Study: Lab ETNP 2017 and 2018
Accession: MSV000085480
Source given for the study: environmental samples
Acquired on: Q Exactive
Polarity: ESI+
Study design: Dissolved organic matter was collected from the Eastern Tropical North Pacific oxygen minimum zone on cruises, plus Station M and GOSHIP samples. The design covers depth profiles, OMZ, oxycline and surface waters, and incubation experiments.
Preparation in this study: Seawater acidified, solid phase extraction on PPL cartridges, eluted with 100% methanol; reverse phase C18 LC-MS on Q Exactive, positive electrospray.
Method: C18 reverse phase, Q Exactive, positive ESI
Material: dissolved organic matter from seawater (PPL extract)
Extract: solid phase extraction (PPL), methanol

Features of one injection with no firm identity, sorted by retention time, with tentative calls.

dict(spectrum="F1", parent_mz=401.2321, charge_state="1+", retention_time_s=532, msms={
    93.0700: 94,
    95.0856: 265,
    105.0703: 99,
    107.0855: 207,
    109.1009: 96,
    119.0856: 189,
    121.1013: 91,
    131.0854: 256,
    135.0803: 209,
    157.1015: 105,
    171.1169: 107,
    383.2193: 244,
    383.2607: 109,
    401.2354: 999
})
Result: By mass alone: 171.1169 C13H15+, 157.1015 C12H13+, 135.0803 C9H11O+, 131.0854 C10H11+, 119.0856 C9H11+, 109.1009 C8H13+, 107.0855 C8H11+, 105.0703 C8H9+, 95.0856 C7H11+, 93.0700 C7H9+. No formula scored well. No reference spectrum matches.

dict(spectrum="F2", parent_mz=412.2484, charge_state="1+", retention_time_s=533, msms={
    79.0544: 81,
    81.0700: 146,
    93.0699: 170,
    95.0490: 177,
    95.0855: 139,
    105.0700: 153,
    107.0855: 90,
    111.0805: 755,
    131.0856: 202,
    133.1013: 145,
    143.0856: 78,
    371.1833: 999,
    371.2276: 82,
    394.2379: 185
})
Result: Tentative composition C25H34NO4+.
Peak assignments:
- m/z 394.2379 C25H32NO3+ loss of H2O
- m/z 143.0856 C11H11+
- m/z 131.0856 C10H11+
- m/z 111.0805 C7H11O+
- m/z 107.0855 C8H11+
- m/z 105.0700 C8H9+
- m/z 95.0855 C7H11+
- m/z 95.0490 C6H7O+
- m/z 93.0699 C7H9+
- m/z 81.0700 C6H9+
- m/z 79.0544 C6H7+

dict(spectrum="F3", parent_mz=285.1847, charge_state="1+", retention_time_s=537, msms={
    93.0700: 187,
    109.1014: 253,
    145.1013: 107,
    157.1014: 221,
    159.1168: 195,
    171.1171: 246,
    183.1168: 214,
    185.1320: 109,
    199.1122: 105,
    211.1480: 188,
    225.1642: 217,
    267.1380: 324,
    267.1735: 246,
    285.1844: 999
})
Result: The ion is C19H25O2+.
Peak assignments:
- m/z 285.1844 C19H25O2+ precursor
- m/z 267.1735 C19H23O+ loss of H2O
- m/z 225.1642 C17H21+ loss of C2H4O2
- m/z 211.1480 C16H19+ loss of C3H6O2
- m/z 199.1122 C14H15O+ loss of C5H10O
- m/z 185.1320 C14H17+
- m/z 183.1168 C14H15+
- m/z 171.1171 C13H15+
- m/z 157.1014 C12H13+
- m/z 109.1014 C8H13+
- m/z 93.0700 C7H9+

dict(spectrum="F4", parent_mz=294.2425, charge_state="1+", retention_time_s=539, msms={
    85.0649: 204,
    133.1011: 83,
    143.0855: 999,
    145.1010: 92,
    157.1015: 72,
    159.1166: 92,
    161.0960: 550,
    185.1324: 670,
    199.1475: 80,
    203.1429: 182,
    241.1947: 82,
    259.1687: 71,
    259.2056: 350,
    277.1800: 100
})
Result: [M+NH4]+ of C18H28O2; best candidate, uncertain: 19 norandrosterone, CC12CCC3C4CCC(O)CC4CCC3C1CCC2=O.
Structure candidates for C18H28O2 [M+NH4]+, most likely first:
- 19 norandrosterone, CC12CCC3C4CCC(O)CC4CCC3C1CCC2=O, p=0.62
- CC12CCC3C(CCC4CC(=O)CC43C)C1CCC2O, p=0.06
- CC12CCC3C(CCC4(C)C(O)CCC34)C1CCC2=O, p=0.06
- CC1(O)CCC2C3CCC4(C)C(=O)CCC4C3CCC21, p=0.05
- none of these, p=0.21
Peak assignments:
- m/z 259.2056 C18H27O+ loss of H2O + NH3
- m/z 241.1947 C18H25+ loss of 2 H2O + NH3
- m/z 199.1475 C15H19+ loss of C3H13NO2
- m/z 161.0960 C11H13O+
- m/z 157.1015 C12H13+
- m/z 143.0855 C11H11+
- m/z 85.0649 C5H9O+

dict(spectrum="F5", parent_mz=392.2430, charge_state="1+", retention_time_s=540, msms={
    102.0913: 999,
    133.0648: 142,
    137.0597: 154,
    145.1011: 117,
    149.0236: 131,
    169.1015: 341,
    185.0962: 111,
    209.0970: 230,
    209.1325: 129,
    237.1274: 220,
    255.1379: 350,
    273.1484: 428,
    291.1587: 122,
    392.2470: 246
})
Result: Candidate ion formulas, none certain: C22H34NO5+ (87% of fragment height). Assuming C22H34NO5+: fragment formulas: 291.1587 C17H23O4+, 273.1484 C17H21O3+, 209.1325 C16H17+, 209.0970 C15H13O+, 185.0962 C13H13O+, 169.1015 C13H13+, 149.0236 C8H5O3+, 137.0597 C8H9O2+, 133.0648 C9H9O+, 102.0913 C5H12NO+. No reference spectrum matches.

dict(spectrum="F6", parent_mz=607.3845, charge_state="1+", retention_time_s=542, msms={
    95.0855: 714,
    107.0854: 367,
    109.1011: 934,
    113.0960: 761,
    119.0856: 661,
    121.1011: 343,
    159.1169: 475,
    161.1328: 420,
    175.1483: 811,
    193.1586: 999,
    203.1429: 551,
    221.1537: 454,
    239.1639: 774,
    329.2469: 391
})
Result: Ion C34H55O9+, likely [M+H]+ of C34H54O9; structure open.
Peak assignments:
- m/z 329.2469 C22H33O2+
- m/z 239.1639 C14H23O3+
- m/z 221.1537 C14H21O2+
- m/z 203.1429 C14H19O+
- m/z 193.1586 C13H21O+
- m/z 175.1483 C13H19+
- m/z 161.1328 C12H17+
- m/z 119.0856 C9H11+
- m/z 113.0960 C7H13O+
- m/z 109.1011 C8H13+
- m/z 107.0854 C8H11+
- m/z 95.0855 C7H11+

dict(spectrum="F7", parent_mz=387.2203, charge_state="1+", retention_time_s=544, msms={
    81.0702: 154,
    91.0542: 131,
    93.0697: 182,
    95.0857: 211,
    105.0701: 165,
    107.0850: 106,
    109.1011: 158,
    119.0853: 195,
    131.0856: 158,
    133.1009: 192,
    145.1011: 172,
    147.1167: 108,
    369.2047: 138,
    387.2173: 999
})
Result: Candidate ion formulas, none certain: C20H35O5S+ (91% of fragment height). Assuming C20H35O5S+: main product ions: 147.1167 C11H15+, 131.0856 C10H11+, 119.0853 C9H11+, 109.1011 C8H13+, 107.0850 C8H11+, 105.0701 C8H9+, 95.0857 C7H11+, 93.0697 C7H9+, 91.0542 C7H7+, 81.0702 C6H9+. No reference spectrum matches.

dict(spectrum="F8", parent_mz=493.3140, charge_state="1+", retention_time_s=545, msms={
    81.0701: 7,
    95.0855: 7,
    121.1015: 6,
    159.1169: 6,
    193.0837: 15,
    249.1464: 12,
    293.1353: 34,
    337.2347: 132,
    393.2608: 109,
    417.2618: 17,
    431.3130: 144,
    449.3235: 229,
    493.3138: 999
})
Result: Neutral losses: CO2 to 449.3235. Candidate ion formulas, none certain: C26H46NaO7+ (100% of fragment height). Top candidate: [M+Na]+ of C26H46O7. Assuming C26H46NaO7+: fragments: 449.3235 C25H46NaO5+, 431.3130 C25H44NaO4+, 393.2608 C21H38NaO5+, 337.2347 C18H34NaO4+, 293.1353 C14H22NaO5+, 249.1464 C13H22NaO3+, 193.0837 C9H14NaO3+. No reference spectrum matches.

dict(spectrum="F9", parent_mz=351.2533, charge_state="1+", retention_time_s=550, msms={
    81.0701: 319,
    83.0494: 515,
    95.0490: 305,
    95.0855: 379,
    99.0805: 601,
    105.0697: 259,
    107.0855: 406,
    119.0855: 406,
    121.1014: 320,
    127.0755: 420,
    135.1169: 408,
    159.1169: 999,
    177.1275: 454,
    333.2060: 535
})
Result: Ion C21H35O4+, likely [M+H]+ of C21H34O4; structure open.
Structure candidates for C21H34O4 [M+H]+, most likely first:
- Tetrahydrocorticosterone, CC12CC(O)C3C(CCC4CC(O)CCC43C)C1CCC2C(=O)CO, p=0.12
- none of these, p=0.88
Peak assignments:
- m/z 177.1275 C12H17O+
- m/z 135.1169 C10H15+
- m/z 127.0755 C7H11O2+
- m/z 119.0855 C9H11+
- m/z 107.0855 C8H11+
- m/z 105.0697 C8H9+
- m/z 99.0805 C6H11O+
- m/z 95.0855 C7H11+
- m/z 95.0490 C6H7O+
- m/z 83.0494 C5H7O+
- m/z 81.0701 C6H9+

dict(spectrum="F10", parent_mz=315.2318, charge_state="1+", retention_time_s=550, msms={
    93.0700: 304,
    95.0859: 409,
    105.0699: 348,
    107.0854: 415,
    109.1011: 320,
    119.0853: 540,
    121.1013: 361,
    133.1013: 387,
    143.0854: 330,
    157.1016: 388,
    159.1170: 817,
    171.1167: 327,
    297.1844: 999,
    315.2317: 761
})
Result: The ion is C21H31O2+.
Peak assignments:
- m/z 315.2317 C21H31O2+ precursor
- m/z 171.1167 C13H15+
- m/z 157.1016 C12H13+
- m/z 143.0854 C11H11+
- m/z 119.0853 C9H11+
- m/z 109.1011 C8H13+
- m/z 107.0854 C8H11+
- m/z 105.0699 C8H9+
- m/z 95.0859 C7H11+
- m/z 93.0700 C7H9+

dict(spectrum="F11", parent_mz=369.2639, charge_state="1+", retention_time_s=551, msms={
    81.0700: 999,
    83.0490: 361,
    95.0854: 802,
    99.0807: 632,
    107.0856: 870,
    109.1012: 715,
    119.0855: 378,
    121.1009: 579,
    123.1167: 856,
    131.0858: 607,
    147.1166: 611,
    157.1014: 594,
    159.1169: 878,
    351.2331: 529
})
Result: [M+H]+ of C21H36O5; best candidate, uncertain: Beta-Cortol, CC12CCC(O)CC1CCC1C2C(O)CC2(C)C1CCC2(O)C(O)CO.
Structure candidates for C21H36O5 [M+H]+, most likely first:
- Beta-Cortol, CC12CCC(O)CC1CCC1C2C(O)CC2(C)C1CCC2(O)C(O)CO, p=0.56
- CC12CCC(O)CC1C(O)CC1C2CCC2(C)C1CCC2(O)C(O)CO, p=0.05
- none of these, p=0.39
Peak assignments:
- m/z 157.1014 C12H13+
- m/z 147.1166 C11H15+
- m/z 131.0858 C10H11+
- m/z 123.1167 C9H15+
- m/z 119.0855 C9H11+
- m/z 109.1012 C8H13+
- m/z 107.0856 C8H11+
- m/z 99.0807 C6H11O+
- m/z 95.0854 C7H11+
- m/z 83.0490 C5H7O+
- m/z 81.0700 C6H9+

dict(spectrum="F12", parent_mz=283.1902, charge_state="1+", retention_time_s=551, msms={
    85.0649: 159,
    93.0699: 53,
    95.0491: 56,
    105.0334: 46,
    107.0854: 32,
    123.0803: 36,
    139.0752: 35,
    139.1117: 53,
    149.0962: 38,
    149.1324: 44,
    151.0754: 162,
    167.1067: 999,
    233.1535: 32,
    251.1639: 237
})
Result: Tentative composition C16H27O4+.
Peak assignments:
- m/z 251.1639 C15H23O3+ loss of CH4O
- m/z 167.1067 C10H15O2+
- m/z 151.0754 C9H11O2+
- m/z 149.1324 C11H17+
- m/z 139.1117 C9H15O+
- m/z 105.0334 C7H5O+
- m/z 95.0491 C6H7O+
- m/z 93.0699 C7H9+
- m/z 85.0649 C5H9O+

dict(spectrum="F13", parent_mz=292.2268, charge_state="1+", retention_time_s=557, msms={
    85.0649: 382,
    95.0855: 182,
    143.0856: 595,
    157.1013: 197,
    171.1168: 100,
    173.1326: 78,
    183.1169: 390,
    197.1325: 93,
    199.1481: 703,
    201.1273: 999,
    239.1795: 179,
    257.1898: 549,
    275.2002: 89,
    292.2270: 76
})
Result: Ion C18H30NO2+, likely [M+NH4]+ of C18H26O2; structure open.
Peak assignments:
- m/z 292.2270 C18H30NO2+ precursor
- m/z 275.2002 C18H27O2+ loss of NH3
- m/z 257.1898 C18H25O+ loss of H2O + NH3
- m/z 239.1795 C18H23+ loss of 2 H2O + NH3
- m/z 199.1481 C15H19+ loss of C3H11NO2
- m/z 197.1325 C15H17+ loss of C3H13NO2
- m/z 173.1326 C13H17+
- m/z 157.1013 C12H13+
- m/z 143.0856 C11H11+
- m/z 95.0855 C7H11+
- m/z 85.0649 C5H9O+

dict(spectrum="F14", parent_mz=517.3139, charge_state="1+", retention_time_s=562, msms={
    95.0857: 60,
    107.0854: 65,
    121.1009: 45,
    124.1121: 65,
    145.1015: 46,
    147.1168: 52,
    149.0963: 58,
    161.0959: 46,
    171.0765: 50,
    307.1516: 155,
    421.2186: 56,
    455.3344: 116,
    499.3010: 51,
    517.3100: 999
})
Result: By mass alone: 171.0765 C7H11N2O3+, 149.0963 C10H13O+, 147.1168 C11H15+, 124.1121 C8H14N+, 107.0854 C8H11+, 95.0857 C7H11+. No formula scored well. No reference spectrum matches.

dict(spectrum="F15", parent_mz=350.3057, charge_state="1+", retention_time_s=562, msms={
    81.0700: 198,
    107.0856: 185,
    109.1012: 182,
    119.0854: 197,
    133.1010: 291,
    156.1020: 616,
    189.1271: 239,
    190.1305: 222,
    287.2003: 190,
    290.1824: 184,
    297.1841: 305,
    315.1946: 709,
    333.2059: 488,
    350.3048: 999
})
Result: Tentative composition C22H40NO2+.

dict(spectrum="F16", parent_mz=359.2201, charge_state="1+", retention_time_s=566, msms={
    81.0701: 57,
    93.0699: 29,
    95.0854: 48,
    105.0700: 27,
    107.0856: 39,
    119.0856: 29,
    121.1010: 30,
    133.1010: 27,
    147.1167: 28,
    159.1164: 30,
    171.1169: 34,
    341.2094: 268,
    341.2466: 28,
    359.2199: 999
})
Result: Tentative composition C20H32NaO4+.
Structure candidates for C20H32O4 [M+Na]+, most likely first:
- Prostaglandin A1, CCCCCC(O)C=CC1C=CC(=O)C1CCCCCCC(=O)O, p=0.27
- PGB1, CCCCCC(O)C=CC1=C(CCCCCCC(=O)O)C(=O)CC1, p=0.10
- none of these, p=0.63
Peak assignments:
- m/z 359.2199 C20H32NaO4+ precursor
- m/z 341.2094 C20H30NaO3+ loss of H2O
- m/z 171.1169 C13H15+
- m/z 147.1167 C11H15+
- m/z 119.0856 C9H11+
- m/z 107.0856 C8H11+
- m/z 105.0700 C8H9+
- m/z 95.0854 C7H11+
- m/z 93.0699 C7H9+
- m/z 81.0701 C6H9+

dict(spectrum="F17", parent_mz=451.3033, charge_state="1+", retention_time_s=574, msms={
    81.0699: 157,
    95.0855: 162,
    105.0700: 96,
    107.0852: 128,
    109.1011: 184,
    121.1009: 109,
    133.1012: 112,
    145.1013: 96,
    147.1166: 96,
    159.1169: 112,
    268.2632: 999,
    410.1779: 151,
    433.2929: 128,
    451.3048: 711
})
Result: Neutral losses: H2O to 433.2929. By mass alone: 147.1166 C11H15+, 109.1011 C8H13+, 107.0852 C8H11+, 105.0700 C8H9+, 95.0855 C7H11+, 81.0699 C6H9+. No formula scored well. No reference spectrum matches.

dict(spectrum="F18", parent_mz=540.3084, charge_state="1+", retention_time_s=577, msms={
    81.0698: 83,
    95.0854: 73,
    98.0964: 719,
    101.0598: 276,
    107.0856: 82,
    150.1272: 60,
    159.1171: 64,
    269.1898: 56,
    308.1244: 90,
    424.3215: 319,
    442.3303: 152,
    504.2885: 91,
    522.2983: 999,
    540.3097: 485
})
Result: Neutral losses: H2O to 522.2983, H3PO4 to 442.3303. Candidate ion formulas, none certain: C28H47NO7P+ (89% of fragment height); C33H43NNaO4+ (91% of fragment height). Top candidate: [M+H]+ of C28H46NO7P. Assuming C28H47NO7P+: fragments: 522.2983 C28H45NO6P+, 504.2885 C28H43NO5P+, 442.3303 C28H44NO3+, 269.1898 C19H25O+, 150.1272 C10H16N+, 107.0856 C8H11+, 101.0598 C5H9O2+, 98.0964 C6H12N+, 95.0854 C7H11+, 81.0698 C6H9+. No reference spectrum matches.

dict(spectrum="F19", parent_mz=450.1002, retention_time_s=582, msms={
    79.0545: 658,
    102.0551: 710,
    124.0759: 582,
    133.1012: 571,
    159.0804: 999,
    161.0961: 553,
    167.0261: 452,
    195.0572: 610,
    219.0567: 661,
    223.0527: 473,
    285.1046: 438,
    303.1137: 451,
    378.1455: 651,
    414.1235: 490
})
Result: Neutral losses: HCl to 414.1235. By mass alone: 124.0759 C7H10NO+, 102.0551 C4H8NO2+, 79.0545 C6H7+. No formula scored well. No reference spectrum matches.

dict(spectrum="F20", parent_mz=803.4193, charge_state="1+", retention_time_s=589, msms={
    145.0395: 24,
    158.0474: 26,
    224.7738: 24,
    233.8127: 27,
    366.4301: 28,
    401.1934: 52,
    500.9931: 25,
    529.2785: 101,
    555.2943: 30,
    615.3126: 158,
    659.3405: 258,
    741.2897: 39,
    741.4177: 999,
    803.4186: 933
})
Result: Tentative composition C41H64NaO14+.
Peak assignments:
- m/z 803.4186 C41H64NaO14+ precursor
- m/z 741.4177 C40H62NaO11+ loss of CH2O3
- m/z 615.3126 C32H48NaO10+
- m/z 401.1934 C21H30NaO6+

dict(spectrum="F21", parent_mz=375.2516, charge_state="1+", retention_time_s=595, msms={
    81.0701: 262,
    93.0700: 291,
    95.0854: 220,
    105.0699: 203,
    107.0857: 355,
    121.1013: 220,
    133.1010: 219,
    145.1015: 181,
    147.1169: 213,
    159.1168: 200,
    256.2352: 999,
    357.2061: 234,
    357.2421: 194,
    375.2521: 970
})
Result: Ion C21H36NaO4+, likely [M+Na]+ of C21H36O4; structure open. This ion alone may not settle the call.
Peak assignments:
- m/z 375.2521 C21H36NaO4+ precursor
- m/z 147.1169 C11H15+
- m/z 107.0857 C8H11+
- m/z 105.0699 C8H9+
- m/z 95.0854 C7H11+
- m/z 93.0700 C7H9+
- m/z 81.0701 C6H9+

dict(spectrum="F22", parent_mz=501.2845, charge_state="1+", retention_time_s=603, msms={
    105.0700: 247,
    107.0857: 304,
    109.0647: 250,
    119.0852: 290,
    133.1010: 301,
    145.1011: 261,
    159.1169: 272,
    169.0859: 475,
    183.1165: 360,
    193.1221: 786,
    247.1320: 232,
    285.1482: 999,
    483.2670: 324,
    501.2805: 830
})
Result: Candidate ion formulas, none certain: C29H41O7+ (91% of fragment height). Assuming C29H41O7+: peaks explained: 285.1482 C18H21O3+, 247.1320 C15H19O3+, 193.1221 C12H17O2+, 183.1165 C14H15+, 169.0859 C9H13O3+, 119.0852 C9H11+, 109.0647 C7H9O+, 107.0857 C8H11+, 105.0700 C8H9+. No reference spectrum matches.

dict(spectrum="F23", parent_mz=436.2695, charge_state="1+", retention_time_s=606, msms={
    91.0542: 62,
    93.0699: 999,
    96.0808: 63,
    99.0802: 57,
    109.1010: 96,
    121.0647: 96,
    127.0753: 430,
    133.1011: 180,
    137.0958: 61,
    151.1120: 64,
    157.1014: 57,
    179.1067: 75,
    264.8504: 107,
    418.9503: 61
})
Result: Tentative composition C24H38NO6+.
Peak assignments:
- m/z 179.1067 C11H15O2+
- m/z 157.1014 C12H13+
- m/z 151.1120 C10H15O+
- m/z 137.0958 C9H13O+
- m/z 127.0753 C7H11O2+
- m/z 121.0647 C8H9O+
- m/z 109.1010 C8H13+
- m/z 99.0802 C6H11O+
- m/z 93.0699 C7H9+
- m/z 91.0542 C7H7+

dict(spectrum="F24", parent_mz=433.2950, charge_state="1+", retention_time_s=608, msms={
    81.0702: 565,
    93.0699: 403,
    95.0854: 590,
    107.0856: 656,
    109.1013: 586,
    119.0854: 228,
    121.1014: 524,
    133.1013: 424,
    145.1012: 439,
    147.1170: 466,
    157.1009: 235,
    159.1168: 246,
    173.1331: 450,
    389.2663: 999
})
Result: The ion is C26H41O5+.
Peak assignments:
- m/z 173.1331 C13H17+
- m/z 157.1009 C12H13+
- m/z 147.1170 C11H15+
- m/z 119.0854 C9H11+
- m/z 109.1013 C8H13+
- m/z 107.0856 C8H11+
- m/z 95.0854 C7H11+
- m/z 93.0699 C7H9+
- m/z 81.0702 C6H9+

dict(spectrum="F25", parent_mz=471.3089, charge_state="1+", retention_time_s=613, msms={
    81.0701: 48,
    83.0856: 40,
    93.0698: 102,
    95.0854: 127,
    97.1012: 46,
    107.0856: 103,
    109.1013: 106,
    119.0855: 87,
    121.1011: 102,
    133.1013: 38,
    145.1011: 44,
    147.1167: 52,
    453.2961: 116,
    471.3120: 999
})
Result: By mass alone: 147.1167 C11H15+, 119.0855 C9H11+, 109.1013 C8H13+, 107.0856 C8H11+, 97.1012 C7H13+, 95.0854 C7H11+, 93.0698 C7H9+, 83.0856 C6H11+, 81.0701 C6H9+. No formula scored well. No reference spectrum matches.

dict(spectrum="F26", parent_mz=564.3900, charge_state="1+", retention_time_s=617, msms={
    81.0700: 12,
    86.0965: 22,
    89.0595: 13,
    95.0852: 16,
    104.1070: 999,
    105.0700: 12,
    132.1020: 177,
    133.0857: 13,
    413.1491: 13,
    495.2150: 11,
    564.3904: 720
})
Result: Candidate ion formulas, none certain: C32H54NO7+ (91% of fragment height). Assuming C32H54NO7+: main product ions: 132.1020 C6H14NO2+, 104.1070 C5H14NO+. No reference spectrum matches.

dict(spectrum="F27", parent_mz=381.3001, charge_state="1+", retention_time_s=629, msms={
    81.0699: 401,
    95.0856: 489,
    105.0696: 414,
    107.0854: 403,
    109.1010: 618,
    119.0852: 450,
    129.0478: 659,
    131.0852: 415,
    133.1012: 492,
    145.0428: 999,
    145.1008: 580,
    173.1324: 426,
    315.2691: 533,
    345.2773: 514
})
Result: Tentative composition C23H41O4+.
Peak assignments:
- m/z 315.2691 C22H35O+ loss of CH6O3
- m/z 173.1324 C13H17+
- m/z 131.0852 C10H11+
- m/z 119.0852 C9H11+
- m/z 109.1010 C8H13+
- m/z 107.0854 C8H11+
- m/z 105.0696 C8H9+
- m/z 95.0856 C7H11+
- m/z 81.0699 C6H9+

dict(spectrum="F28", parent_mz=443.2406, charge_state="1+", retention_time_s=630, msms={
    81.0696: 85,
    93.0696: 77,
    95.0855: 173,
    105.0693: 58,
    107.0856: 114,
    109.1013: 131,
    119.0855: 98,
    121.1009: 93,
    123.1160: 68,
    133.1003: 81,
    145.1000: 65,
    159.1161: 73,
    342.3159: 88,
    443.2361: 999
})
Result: By mass alone: 119.0855 C9H11+, 109.1013 C8H13+, 107.0856 C8H11+, 105.0693 C8H9+, 95.0855 C7H11+, 93.0696 C7H9+, 81.0696 C6H9+. No formula scored well. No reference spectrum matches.

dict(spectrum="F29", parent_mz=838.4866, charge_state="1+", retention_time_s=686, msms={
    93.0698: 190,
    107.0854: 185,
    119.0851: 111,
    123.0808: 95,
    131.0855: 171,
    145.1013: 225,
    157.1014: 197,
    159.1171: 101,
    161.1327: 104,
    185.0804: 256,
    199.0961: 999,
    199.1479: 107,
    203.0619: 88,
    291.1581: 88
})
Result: By mass alone: 161.1327 C12H17+, 157.1014 C12H13+, 131.0855 C10H11+, 123.0808 C8H11O+, 119.0851 C9H11+, 107.0854 C8H11+, 93.0698 C7H9+. No formula scored well. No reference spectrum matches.

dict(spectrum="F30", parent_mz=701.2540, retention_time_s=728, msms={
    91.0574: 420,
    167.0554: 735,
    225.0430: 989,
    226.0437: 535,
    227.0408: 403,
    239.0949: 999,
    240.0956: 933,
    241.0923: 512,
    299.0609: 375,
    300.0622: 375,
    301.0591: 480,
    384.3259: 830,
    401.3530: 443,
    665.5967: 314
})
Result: No formula scored well. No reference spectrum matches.

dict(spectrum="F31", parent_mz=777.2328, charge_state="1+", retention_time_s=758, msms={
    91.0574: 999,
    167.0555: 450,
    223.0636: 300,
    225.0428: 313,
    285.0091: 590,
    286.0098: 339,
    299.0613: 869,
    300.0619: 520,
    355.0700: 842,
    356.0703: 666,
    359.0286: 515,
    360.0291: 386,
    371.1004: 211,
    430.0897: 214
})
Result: Likely siloxane background ion.
